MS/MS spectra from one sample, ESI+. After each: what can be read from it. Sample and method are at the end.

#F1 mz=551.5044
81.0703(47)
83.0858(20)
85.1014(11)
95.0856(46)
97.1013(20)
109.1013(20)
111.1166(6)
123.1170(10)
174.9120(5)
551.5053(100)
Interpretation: Ion formula probably C35H67O4+. Class: Glycerolipids. Confidence 0.70. Elutes at 371 s.
Peak assignments: 551.5053 = C35H67O4+ precursor; 123.1170 = C9H15+; 111.1166 = C8H15+; 109.1013 = C8H13+; 97.1013 = C7H13+; 95.0856 = C7H11+; 85.1014 = C6H13+; 83.0858 = C6H11+; 81.0703 = C6H9+

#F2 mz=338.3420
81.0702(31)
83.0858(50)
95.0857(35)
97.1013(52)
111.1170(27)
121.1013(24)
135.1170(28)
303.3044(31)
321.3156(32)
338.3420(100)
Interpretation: C22H44NO+; most likely C22H43NO as [M+H]+. No structure assigned. Confidence 0.98. Elutes at 370 s.
Peak assignments: 338.3420 = C22H44NO+ precursor; 321.3156 = C22H41O+ loss of NH3; 303.3044 = C22H39+ loss of H2O + NH3; 135.1170 = C10H15+; 121.1013 = C9H13+; 111.1170 = C8H15+; 97.1013 = C7H13+; 95.0857 = C7H11+; 83.0858 = C6H11+; 81.0702 = C6H9+

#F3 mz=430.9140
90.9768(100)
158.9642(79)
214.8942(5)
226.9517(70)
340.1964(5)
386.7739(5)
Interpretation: Likely salt cluster ion: C6H6O12Na7+. Confidence 0.84. Elutes at 385 s.

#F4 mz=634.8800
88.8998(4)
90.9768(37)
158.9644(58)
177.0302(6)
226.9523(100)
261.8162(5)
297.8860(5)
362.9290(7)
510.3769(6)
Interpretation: Likely inorganic or metal-containing ion. Confidence 0.80. Elutes at 389 s.

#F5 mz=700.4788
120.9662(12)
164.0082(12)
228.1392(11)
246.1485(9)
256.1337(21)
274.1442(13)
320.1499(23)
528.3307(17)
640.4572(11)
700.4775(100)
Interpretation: Precursor loses C2H4O2 to 640.4572. Elutes at 367 s.

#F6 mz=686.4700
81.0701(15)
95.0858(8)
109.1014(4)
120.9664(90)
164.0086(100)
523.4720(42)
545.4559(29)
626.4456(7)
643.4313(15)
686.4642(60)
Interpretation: By mass alone: 95.0858 C7H11+, 81.0701 C6H9+. Elutes at 368 s.

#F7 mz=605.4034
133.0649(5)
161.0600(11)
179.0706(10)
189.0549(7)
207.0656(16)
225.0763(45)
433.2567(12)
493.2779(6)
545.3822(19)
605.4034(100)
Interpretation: Ion formula probably C33H58NaO8+. Confidence 0.67. Elutes at 367 s.
Peak assignments: 605.4034 = C33H58NaO8+ precursor; 545.3822 = C31H54NaO6+ loss of C2H4O2; 493.2779 = C25H42NaO8+; 433.2567 = C23H38NaO6+; 225.0763 = C11H13O5+; 207.0656 = C11H11O4+; 189.0549 = C11H9O3+; 179.0706 = C10H11O3+; 161.0600 = C10H9O2+; 133.0649 = C9H9O+

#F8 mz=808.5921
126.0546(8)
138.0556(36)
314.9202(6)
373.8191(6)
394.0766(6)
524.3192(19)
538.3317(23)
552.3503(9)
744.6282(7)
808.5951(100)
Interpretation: By mass alone: 138.0556 C7H8NO2+, 126.0546 C6H8NO2+. Elutes at 370 s.

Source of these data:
Species: Bacillus subtilis
MS platform: Q Exactive
Medium: LB
Study: Bacilus subtilis fungus interaction II
Repository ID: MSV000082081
